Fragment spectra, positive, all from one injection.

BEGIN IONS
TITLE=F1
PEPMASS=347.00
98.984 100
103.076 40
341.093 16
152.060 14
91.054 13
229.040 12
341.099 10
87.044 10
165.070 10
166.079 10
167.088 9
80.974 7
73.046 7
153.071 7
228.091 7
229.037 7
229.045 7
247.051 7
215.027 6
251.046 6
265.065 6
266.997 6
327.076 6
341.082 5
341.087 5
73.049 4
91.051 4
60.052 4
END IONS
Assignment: By mass alone: 103.076 C5H11O2+, 91.054 C7H7+, 87.044 C4H7O2+. Retention 0.2 min.

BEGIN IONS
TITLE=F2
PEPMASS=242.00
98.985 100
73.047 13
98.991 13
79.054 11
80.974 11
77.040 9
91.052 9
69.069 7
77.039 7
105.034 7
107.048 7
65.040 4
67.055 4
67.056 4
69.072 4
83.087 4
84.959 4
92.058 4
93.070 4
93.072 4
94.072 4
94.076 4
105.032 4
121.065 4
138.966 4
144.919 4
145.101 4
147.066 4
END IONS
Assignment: Unassigned. Retention 0.6 min.

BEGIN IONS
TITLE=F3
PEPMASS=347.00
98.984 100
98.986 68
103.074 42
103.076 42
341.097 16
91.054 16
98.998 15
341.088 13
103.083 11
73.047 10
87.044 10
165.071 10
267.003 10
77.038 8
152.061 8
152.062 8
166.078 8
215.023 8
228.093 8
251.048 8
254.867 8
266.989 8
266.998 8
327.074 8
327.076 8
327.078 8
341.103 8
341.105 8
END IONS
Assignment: By mass alone: 91.054 C7H7+, 87.044 C4H7O2+. Often a marker: 91.054 (benzyl or tropylium); isomers are possible. Retention 0.9 min.

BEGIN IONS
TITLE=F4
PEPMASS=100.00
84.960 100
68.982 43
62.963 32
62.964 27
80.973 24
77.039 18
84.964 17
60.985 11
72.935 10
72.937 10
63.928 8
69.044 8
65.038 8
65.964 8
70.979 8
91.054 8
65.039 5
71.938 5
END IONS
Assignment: Likely inorganic or metal-containing ion. Retention 1.2 min.

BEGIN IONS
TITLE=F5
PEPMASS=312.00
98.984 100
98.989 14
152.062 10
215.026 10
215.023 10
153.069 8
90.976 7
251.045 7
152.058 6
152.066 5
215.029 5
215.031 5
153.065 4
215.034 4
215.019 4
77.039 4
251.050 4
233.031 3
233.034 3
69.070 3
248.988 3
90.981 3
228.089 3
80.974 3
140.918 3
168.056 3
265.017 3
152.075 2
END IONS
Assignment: Likely inorganic or metal-containing ion. This scan alone may not settle the call. Retention 1.3 min.

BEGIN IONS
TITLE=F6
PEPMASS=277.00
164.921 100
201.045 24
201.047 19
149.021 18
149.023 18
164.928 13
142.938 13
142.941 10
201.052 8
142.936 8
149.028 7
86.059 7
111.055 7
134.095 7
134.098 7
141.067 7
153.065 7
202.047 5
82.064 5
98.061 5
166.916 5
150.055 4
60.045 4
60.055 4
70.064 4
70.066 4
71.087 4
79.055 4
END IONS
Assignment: Likely inorganic or metal-containing ion. This scan alone may not settle the call. Retention 1.4 min.

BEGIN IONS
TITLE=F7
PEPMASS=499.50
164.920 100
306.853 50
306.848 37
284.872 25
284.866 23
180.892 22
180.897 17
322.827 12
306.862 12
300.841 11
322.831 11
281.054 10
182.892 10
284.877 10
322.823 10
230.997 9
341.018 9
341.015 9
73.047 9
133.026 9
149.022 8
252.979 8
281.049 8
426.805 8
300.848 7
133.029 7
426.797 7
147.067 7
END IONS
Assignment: Likely inorganic or metal-containing ion. Retention 1.5 min.

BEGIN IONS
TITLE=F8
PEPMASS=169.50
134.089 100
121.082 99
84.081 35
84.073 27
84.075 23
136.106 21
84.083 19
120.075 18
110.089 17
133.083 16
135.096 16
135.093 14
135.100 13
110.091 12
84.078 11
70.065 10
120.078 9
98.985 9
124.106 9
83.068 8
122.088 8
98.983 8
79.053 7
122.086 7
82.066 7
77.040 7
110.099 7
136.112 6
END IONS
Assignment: Unknown. Retention 1.5 min.

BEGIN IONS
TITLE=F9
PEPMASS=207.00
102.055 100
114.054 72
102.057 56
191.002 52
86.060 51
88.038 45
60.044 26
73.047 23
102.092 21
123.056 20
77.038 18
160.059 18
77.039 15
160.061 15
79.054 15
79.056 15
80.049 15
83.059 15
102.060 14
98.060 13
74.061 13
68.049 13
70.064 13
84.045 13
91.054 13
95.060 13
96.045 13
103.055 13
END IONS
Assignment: No annotation. Retention 1.5 min.

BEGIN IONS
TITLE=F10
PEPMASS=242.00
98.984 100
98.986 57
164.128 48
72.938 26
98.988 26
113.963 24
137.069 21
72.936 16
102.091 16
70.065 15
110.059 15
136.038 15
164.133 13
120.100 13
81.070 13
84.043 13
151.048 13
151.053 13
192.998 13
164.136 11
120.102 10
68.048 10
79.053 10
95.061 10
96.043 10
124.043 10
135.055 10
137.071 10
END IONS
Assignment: Likely inorganic or metal-containing ion. This scan alone may not settle the call. Retention 1.5 min.

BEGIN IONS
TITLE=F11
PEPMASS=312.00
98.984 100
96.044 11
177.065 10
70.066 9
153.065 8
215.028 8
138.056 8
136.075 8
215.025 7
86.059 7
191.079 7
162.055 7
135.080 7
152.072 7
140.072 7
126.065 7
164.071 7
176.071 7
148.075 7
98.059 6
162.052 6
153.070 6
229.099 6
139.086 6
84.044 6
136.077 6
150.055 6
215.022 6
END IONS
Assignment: Not annotated. Retention 1.6 min.

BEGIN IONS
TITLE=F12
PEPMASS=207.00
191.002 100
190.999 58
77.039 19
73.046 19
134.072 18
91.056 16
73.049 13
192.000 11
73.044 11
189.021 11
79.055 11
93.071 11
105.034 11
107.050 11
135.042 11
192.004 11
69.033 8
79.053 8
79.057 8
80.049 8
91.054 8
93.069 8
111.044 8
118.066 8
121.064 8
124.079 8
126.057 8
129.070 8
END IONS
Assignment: Not annotated. Retention 2.1 min.

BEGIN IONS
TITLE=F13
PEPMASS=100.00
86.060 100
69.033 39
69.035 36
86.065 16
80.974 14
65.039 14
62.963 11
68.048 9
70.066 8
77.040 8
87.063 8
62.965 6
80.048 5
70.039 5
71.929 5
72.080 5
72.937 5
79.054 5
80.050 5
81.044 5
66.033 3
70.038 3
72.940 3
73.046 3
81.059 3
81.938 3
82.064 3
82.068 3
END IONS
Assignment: No annotation. Retention 2.1 min.

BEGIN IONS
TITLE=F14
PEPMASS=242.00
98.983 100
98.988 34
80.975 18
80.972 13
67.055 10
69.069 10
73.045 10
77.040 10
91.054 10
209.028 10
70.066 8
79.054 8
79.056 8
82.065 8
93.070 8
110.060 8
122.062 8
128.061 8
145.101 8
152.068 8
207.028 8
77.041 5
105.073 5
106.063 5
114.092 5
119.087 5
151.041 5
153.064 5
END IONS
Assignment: Unknown. Retention 2.5 min.

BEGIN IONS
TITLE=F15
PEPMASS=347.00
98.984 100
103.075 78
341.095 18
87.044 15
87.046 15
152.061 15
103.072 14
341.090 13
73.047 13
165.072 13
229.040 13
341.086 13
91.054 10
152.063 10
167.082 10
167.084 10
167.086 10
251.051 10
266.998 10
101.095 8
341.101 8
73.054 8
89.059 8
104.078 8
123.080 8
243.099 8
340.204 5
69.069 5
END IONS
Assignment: By mass alone: 103.075 C5H11O2+, 91.054 C7H7+. Retention 3.2 min.

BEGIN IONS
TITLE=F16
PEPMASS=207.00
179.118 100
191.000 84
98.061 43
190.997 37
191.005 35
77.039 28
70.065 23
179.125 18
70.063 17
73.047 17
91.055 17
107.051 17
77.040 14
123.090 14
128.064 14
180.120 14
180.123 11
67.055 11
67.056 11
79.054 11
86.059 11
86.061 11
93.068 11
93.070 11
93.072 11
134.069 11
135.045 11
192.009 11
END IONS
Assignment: No confident match or formula. Retention 3.6 min.

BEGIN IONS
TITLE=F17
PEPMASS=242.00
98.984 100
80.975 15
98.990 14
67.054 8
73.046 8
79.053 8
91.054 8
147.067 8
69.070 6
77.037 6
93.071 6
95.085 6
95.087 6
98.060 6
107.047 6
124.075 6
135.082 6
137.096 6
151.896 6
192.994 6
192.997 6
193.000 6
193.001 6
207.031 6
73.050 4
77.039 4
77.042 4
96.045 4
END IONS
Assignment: No confident match or formula. Retention 3.6 min.

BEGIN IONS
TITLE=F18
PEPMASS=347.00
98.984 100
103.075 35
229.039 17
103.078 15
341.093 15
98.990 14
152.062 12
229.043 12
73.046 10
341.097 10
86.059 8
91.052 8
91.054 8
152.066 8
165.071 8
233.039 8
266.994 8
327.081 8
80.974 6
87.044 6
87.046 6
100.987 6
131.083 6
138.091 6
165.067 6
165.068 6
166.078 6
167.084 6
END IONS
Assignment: By mass alone: 138.091 C8H12NO+, 103.075 C5H11O2+, 91.054 C7H7+. Retention 4.0 min.

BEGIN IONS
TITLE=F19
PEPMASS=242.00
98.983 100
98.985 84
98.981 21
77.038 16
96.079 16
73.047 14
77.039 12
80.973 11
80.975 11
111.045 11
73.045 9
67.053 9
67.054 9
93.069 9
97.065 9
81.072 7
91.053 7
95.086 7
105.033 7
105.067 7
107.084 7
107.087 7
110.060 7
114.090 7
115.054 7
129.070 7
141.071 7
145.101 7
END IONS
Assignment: Unassigned. Retention 4.3 min.

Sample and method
Organism listed for the study: Water
This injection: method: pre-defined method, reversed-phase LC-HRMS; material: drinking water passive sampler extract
